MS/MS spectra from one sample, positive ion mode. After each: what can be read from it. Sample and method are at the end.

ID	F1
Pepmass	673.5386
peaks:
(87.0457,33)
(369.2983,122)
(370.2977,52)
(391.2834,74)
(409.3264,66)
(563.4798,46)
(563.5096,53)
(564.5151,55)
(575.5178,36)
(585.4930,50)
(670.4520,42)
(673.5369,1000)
Ion formula probably C40H74NaO6+. RT = 11.5 min

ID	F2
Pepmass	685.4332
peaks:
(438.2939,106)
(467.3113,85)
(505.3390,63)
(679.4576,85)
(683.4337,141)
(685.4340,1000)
Ion formula probably C42H63NaO4P+. This ion alone may not settle the call. RT = 11.9 min

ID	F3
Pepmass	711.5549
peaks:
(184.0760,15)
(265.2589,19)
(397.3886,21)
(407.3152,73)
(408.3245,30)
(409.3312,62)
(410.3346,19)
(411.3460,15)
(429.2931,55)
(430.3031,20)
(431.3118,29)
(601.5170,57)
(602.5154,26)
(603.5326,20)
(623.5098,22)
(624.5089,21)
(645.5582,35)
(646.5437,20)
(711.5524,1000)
Ion formula C43H76NaO6+; adduct and structure open. This ion alone may not settle the call. RT = 11.1 min

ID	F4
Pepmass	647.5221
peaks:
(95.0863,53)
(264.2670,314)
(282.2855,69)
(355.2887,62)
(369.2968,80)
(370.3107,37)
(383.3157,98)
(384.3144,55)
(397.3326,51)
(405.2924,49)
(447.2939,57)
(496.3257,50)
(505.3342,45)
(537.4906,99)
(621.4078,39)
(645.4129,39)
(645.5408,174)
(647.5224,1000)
Ion formula probably C38H72NaO6+. A better scan would help confirm this. RT = 11.4 min

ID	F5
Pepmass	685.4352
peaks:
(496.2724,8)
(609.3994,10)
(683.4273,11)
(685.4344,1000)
Ion formula C42H63NaO4P+; adduct and structure open. This ion alone may not settle the call. RT = 11.8 min

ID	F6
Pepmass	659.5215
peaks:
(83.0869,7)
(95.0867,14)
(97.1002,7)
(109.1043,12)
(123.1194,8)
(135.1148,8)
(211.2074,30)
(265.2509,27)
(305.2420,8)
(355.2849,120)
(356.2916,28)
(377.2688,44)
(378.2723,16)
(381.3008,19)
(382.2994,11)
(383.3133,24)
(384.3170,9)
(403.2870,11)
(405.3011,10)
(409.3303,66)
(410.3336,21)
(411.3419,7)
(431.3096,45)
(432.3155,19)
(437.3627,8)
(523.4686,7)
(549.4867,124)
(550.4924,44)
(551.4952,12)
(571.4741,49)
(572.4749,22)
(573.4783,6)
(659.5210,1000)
Assigned ions: 409.3303 C23H46NaO4+, 383.3133 C21H44NaO4+, 265.2509 C16H34NaO+, 211.2074 C14H27O+. Ion formula probably C39H72NaO6+. RT = 10.8 min

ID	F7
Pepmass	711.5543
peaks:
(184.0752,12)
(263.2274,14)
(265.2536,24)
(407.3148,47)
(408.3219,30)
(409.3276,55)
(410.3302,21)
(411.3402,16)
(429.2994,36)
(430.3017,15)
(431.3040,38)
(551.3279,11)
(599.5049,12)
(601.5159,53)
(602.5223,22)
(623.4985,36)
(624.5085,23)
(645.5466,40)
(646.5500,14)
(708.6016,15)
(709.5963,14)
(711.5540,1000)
Ion formula C43H76NaO6+; adduct and structure open. This ion alone may not settle the call. RT = 11.1 min

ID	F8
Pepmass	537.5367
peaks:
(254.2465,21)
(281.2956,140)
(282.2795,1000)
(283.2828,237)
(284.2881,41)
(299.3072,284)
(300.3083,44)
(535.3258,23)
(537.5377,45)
Fragment formulas: 299.3072 C18H39N2O+, 282.2795 C18H36NO+, 281.2956 C18H37N2+. [M+H]+ of C34H68N2O2; a weak lead is N-[2-(hexadecanoylamino)ethyl]hexadecanamide, CCCCCCCCCCCCCCCC(=O)NCCNC(=O)CCCCCCCCCCCCCCC or something close to it. Class: Fatty Acyls. Confidence 0.68. RT = 11.9 min.
Candidates for C34H68N2O2 [M+H]+, with the chance of each: 68% N-[2-(hexadecanoylamino)ethyl]hexadecanamide, CCCCCCCCCCCCCCCC(=O)NCCNC(=O)CCCCCCCCCCCCCCC; 32% not listed

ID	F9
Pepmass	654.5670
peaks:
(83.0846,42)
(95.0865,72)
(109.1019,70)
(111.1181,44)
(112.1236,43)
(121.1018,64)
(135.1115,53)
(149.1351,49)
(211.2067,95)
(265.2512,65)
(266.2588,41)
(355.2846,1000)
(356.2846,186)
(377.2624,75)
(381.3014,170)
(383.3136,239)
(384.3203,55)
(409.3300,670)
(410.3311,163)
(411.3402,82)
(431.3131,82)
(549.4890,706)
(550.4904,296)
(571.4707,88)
Ion formula probably C39H76NO6+. RT = 10.8 min

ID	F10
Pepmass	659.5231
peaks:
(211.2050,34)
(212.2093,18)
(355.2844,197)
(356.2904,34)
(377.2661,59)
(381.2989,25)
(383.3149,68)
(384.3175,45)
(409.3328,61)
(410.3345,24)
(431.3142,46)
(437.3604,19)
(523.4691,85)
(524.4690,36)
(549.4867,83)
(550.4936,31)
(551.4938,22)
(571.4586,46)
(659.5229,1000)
Fragment formulas: 523.4691 C31H64NaO4+, 409.3328 C25H45O4+, 377.2661 C21H38NaO4+. Ion formula probably C39H72NaO6+. RT = 10.7 min

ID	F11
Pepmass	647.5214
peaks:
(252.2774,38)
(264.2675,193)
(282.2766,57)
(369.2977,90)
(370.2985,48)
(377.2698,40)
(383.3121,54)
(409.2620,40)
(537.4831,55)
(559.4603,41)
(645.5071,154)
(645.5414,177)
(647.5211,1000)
Ion formula probably C38H72NaO6+. A better scan would help confirm this. RT = 11.3 min

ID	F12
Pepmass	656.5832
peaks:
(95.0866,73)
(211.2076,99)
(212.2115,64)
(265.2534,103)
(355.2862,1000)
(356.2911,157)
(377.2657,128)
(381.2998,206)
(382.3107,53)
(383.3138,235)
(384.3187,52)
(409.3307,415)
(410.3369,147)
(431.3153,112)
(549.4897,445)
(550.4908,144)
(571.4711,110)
Fragment formulas: 355.2862 C21H39O4+, 265.2534 C18H33O+, 95.0866 C7H11+. C39H78NO6+; most likely C39H74O6 as [M+NH4]+. No structure assigned. RT = 10.7 min

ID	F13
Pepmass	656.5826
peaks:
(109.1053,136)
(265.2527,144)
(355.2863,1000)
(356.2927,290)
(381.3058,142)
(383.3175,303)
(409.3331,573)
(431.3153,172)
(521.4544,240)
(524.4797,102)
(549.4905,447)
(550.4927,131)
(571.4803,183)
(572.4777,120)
Fragment formulas: 383.3175 C23H43O4+, 355.2863 C21H39O4+. C39H78NO6+; most likely C39H74O6 as [M+NH4]+. No structure assigned. RT = 10.7 min

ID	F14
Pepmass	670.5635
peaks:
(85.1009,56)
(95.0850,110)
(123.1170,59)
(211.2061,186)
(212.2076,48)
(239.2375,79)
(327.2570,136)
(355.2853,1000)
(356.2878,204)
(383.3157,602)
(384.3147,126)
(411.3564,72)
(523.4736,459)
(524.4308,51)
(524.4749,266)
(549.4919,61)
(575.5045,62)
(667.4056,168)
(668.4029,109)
Main product ions: 523.4736 C33H63O4+, 383.3157 C23H43O4+, 355.2853 C21H39O4+, 211.2061 C14H27O+. C39H76NO7+; most likely C39H72O7 as [M+NH4]+. No structure assigned. Confidence 0.92. RT = 10.8 min

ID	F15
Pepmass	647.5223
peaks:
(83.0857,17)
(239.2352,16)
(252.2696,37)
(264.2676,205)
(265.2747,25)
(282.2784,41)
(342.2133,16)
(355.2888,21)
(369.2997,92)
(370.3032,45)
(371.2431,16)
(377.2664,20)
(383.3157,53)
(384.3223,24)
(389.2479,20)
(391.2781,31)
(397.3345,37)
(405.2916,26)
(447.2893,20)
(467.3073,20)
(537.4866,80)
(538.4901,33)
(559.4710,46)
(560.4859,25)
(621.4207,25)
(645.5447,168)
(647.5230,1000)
Ion formula probably C38H72NaO6+. A better scan would help confirm this. RT = 11.4 min

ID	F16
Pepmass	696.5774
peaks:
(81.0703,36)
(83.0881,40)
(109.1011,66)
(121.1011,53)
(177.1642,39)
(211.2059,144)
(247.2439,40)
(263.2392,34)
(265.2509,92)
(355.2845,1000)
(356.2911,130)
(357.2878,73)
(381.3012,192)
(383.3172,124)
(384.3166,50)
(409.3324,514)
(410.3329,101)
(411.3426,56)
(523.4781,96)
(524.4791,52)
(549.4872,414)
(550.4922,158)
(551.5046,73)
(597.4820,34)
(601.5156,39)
Assigned ions: 549.4872 C35H65O4+, 409.3324 C25H45O4+, 355.2845 C21H39O4+. Ion formula probably C41H78NO7+. RT = 10.9 min

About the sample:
Source given for the study: food metagenome
Mass spectrometer: maXis
Sample: extract: ethanol-water (19:1); material: Pizza_cheese_prepared_from_frozen_thick_crust; food category: food_source_complex; setting: solid material, frozen; method: C18 reverse phase UHPLC, ESI positive, Bruker maXis impact HD
Study: GFOP - Food - Beverage - Data set 1
